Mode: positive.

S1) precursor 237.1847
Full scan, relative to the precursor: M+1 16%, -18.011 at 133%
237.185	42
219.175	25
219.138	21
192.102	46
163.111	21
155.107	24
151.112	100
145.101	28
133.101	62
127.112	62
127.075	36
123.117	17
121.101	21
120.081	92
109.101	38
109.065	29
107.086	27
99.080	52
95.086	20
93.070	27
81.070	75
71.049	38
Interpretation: Precursor loses H2O to 219.175. Low-mass fragments fit 163.111 C11H15O+, 155.107 C9H15O2+, 151.112 C10H15O+, 133.101 C10H13+, 127.112 C8H15O+, 127.075 C7H11O2+, 123.117 C9H15+, 121.101 C9H13+, 109.101 C8H13+, 109.065 C7H9O+, 107.086 C8H11+, 99.080 C6H11O+, 95.086 C7H11+, 93.070 C7H9+, 81.070 C6H9+, 71.049 C4H7O+. No confident formula. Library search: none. Eluted at 182 s. Energy setting: 30.

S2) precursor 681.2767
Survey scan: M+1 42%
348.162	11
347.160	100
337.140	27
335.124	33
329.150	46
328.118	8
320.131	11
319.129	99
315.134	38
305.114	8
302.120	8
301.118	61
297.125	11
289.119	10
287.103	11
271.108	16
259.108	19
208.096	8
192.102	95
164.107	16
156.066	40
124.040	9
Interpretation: Low-mass fragments fit 164.107 C10H14NO+, 156.066 C7H10NO3+, 124.040 C6H6NO2+. No confident formula. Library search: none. Eluted at 182 s. Energy setting: 30.

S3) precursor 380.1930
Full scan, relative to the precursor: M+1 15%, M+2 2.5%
380.192	27	C17H26N5O5+ precursor
362.183	12	C17H24N5O4+
152.057	100	C5H6N5O+
136.062	10	C5H6N5+
Interpretation: Ion formula probably C17H26N5O5+. Eluted at 184 s. Energy setting: 30.

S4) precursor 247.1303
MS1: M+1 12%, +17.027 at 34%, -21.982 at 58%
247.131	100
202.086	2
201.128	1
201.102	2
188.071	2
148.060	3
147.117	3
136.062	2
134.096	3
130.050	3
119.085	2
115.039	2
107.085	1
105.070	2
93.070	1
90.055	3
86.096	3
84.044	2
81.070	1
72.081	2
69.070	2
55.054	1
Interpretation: Low-mass fragments fit 148.060 C5H10NO4+, 147.117 C11H15+, 136.062 C5H6N5+, 130.050 C5H8NO3+, 119.085 C9H11+, 115.039 C5H7O3+, 107.085 C8H11+, 105.070 C8H9+, 93.070 C7H9+, 90.055 C3H8NO2+, 86.096 C5H12N+, 84.044 C4H6NO+, 81.070 C6H9+, 72.081 C4H10N+, 69.070 C5H9+, 55.054 C4H7+. No confident formula. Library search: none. Eluted at 184 s. Energy setting: 30.

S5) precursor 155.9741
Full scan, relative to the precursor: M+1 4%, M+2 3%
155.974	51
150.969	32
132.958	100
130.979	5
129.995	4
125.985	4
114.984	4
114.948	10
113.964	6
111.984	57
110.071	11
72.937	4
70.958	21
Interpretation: Likely inorganic or metal-containing ion. Eluted at 184 s. Energy setting: 30.

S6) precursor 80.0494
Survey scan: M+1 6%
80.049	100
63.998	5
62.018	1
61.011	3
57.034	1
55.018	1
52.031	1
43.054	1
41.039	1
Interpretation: Ion formula probably C5H6N+. Eluted at 185 s. Energy setting: 30.

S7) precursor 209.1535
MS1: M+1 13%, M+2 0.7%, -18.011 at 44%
209.154	100	C13H21O2+ precursor
191.143	38	C13H19O+
181.086	15
177.055	40
173.133	16	C13H17+
167.143	41	C11H19O+
153.091	21	C9H13O2+
151.112	47	C10H15O+
149.132	21	C11H17+
149.096	48	C10H13O+
149.060	43
125.060	16	C7H9O2+
121.101	18	C9H13+
121.065	25	C8H9O+
107.086	26	C8H11+
99.080	16	C6H11O+
97.065	16	C6H9O+
95.086	16	C7H11+
93.070	15	C7H9+
83.049	34	C5H7O+
55.054	17	C4H7+
55.018	18	C3H3O+
Interpretation: Likely formula C13H20O2 ([M+H]+, ion C13H21O2+). Eluted at 185 s. Energy setting: 30.

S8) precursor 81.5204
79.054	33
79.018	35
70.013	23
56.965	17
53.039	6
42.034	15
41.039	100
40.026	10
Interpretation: No confident formula. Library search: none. The spectrum may be mixed. Eluted at 186 s. Energy setting: 30.

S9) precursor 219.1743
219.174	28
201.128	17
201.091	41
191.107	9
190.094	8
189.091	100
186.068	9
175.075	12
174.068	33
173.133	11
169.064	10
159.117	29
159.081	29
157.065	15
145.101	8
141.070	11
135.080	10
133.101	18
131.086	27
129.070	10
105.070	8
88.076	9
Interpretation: The ion is C15H23O+. The spectrum may be mixed. Eluted at 187 s. Energy setting: 30.

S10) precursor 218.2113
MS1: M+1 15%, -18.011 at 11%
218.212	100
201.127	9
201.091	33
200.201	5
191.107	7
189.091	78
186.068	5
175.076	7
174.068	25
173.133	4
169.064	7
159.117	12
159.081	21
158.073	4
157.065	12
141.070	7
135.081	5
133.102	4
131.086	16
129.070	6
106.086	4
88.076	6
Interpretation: The ion is C12H28NO2+. A better scan would help confirm this. Much of the strong signal is not assigned to this ion. Eluted at 187 s. Energy setting: 30.

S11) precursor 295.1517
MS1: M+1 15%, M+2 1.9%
295.152	100	C14H24NaO5+ precursor
277.141	9	C14H22NaO4+
263.107	1
259.144	1
194.048	1
179.069	1	C8H12NaO3+
163.075	10
160.061	2
159.084	2
151.076	2	C9H11O2+
150.092	1
148.043	1
145.065	1	C10H9O+
137.060	1	C8H9O2+
137.046	3
135.081	2	C9H11O+
133.065	5	C9H9O+
131.050	1	C9H7O+
122.027	1
121.065	2	C8H9O+
83.085	1	C6H11+
55.054	1	C4H7+
Interpretation: Ion formula probably C14H24NaO5+. Another ion of the same compound would help confirm this. Eluted at 188 s. Energy setting: 30.

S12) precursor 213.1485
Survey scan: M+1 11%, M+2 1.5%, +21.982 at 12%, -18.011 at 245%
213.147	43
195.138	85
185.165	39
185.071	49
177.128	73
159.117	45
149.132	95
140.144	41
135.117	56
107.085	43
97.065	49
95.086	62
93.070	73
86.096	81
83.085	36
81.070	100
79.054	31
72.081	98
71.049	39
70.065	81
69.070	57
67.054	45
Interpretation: Precursor loses H2O to 195.138, 2 H2O to 177.128, 3 H2O to 159.117, CH2O2 + H2O to 149.132. Low-mass fragments fit 149.132 C11H17+, 140.144 C9H18N+, 135.117 C10H15+, 107.085 C8H11+, 97.065 C6H9O+, 95.086 C7H11+, 93.070 C7H9+, 83.085 C6H11+, 81.070 C6H9+, 79.054 C6H7+, 71.049 C4H7O+, 69.070 C5H9+, 67.054 C5H7+. No confident formula. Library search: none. Eluted at 189 s. Energy setting: 30.

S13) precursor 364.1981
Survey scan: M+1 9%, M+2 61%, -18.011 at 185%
364.199	75	C17H26N5O4+ precursor
347.176	4
346.188	8	C17H24N5O3+
211.133	7	C12H19O3+
193.122	5	C12H17O2+
137.046	6	C5H5N4O+
136.062	100	C5H6N5+
Interpretation: Ion formula probably C17H26N5O4+. Eluted at 189 s. Energy setting: 30.

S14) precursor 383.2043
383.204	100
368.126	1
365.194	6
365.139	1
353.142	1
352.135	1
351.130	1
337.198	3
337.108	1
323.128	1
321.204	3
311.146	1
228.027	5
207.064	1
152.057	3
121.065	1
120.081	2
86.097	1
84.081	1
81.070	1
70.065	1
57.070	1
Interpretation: Precursor loses H2O to 365.194, CH2O2 to 337.198. Low-mass fragments fit 121.065 C8H9O+, 120.081 C8H10N+, 86.097 C5H12N+, 84.081 C5H10N+, 81.070 C6H9+, 70.065 C4H8N+, 57.070 C4H9+. No confident formula. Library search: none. The spectrum may be mixed. Eluted at 190 s. Energy setting: 30.

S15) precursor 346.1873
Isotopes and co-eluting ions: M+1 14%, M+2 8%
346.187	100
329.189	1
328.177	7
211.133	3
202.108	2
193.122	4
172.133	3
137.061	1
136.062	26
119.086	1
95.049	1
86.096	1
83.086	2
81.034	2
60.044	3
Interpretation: Precursor loses H2O to 328.177. Ranked ion formulas (unconfirmed): C17H24N5O3+, score 0.76. The first would be C17H23N5O3 as [M+H]+. Assuming C17H24N5O3+: fragments: 328.177 C17H22N5O2+, 211.133 C12H19O3+, 193.122 C12H17O2+, 172.133 C9H18NO2+, 137.061 C8H9O2+, 136.062 C5H6N5+, 119.086 C9H11+, 95.049 C6H7O+, 86.096 C5H12N+, 83.086 C6H11+, 81.034 C5H5O+, 60.044 C2H6NO+. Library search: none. Eluted at 190 s. Energy setting: 30.

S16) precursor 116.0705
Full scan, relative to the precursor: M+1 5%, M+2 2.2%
116.071	90	C5H10NO2+ precursor
70.065	100	C4H8N+
Interpretation: [M+H]+ of C5H9NO2; best candidate, uncertain: Proline, O=C(O)C1CCCN1. Eluted at 190 s. Energy setting: 30.
Possible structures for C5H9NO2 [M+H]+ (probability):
Proline, O=C(O)C1CCCN1, p=0.54
other, p=0.46

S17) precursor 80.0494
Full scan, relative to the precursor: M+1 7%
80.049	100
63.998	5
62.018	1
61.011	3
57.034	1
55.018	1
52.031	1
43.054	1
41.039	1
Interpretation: Ion formula probably C5H6N+. Eluted at 191 s. Energy setting: 30.

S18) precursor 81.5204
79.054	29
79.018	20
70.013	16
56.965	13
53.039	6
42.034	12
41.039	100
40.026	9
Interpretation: No confident formula. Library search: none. The spectrum may be mixed. Eluted at 192 s. Energy setting: 30.

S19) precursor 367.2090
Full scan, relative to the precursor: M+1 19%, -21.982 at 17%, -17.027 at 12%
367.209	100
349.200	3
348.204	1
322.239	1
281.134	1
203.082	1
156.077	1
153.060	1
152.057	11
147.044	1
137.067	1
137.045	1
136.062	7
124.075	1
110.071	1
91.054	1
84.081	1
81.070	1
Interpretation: Ion formula probably C18H32NaO6+. Another ion of the same compound would help confirm this. Eluted at 192 s. Energy setting: 30.

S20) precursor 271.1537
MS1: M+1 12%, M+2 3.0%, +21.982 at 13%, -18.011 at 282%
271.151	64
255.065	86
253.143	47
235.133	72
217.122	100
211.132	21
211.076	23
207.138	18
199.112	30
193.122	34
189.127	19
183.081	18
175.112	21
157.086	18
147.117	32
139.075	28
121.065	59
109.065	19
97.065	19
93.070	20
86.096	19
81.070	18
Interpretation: Precursor loses H2O to 253.143, 2 H2O to 235.133, 3 H2O to 217.122, C2H4O2 to 211.132. Low-mass fragments fit 157.086 C8H13O3+, 147.117 C11H15+, 139.075 C8H11O2+, 121.065 C8H9O+, 109.065 C7H9O+, 97.065 C6H9O+, 93.070 C7H9+, 86.096 C5H12N+, 81.070 C6H9+. No confident formula. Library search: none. Eluted at 193 s. Energy setting: 30.

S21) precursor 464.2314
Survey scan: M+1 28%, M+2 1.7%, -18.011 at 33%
446.216	21
418.270	28
325.201	100	C18H29O5+
307.191	80	C18H27O4+
292.192	20	C17H26NO3+
289.180	74	C18H25O3+
271.170	28	C18H23O2+
249.148	55	C15H21O3+
223.133	21	C13H19O3+
211.133	49	C12H19O3+
193.123	21	C12H17O2+
171.102	42	C9H15O3+
156.077	21
153.091	30	C9H13O2+
137.046	25
136.062	33
122.027	44	C3H8NO2S+
121.065	56	C8H9O+
115.075	27	C6H11O2+
110.071	24
109.065	33	C7H9O+
81.033	22	C5H5O+
Interpretation: Likely formula C21H37NO8S ([M+H]+, ion C21H38NO8S+). A better scan would help confirm this. Eluted at 193 s. Energy setting: 30.

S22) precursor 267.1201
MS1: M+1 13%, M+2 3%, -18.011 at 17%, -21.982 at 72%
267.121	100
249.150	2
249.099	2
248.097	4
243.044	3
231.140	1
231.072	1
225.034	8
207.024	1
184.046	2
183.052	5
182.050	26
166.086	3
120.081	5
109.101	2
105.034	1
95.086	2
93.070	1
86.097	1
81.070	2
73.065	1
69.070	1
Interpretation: Low-mass fragments fit 120.081 C8H10N+, 109.101 C8H13+, 95.086 C7H11+, 86.097 C5H12N+, 81.070 C6H9+, 73.065 C4H9O+. No confident formula. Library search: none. Eluted at 194 s. Energy setting: 30.

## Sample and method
Sample origin: Medicago sativa (alfalfa silage)
Acquired on: Thermo Orbitrap Exploris 120
Material: alfalfa silage
Treatment: no inoculation (water spray control)
Method: positive mode
Sample metadata: chromatography: Reversed phase; Phenomenex Kinetex HILIC (50 x 2.1 mm, 2.6 μm); sample source: CK Silage; factor: No inoculation
Title: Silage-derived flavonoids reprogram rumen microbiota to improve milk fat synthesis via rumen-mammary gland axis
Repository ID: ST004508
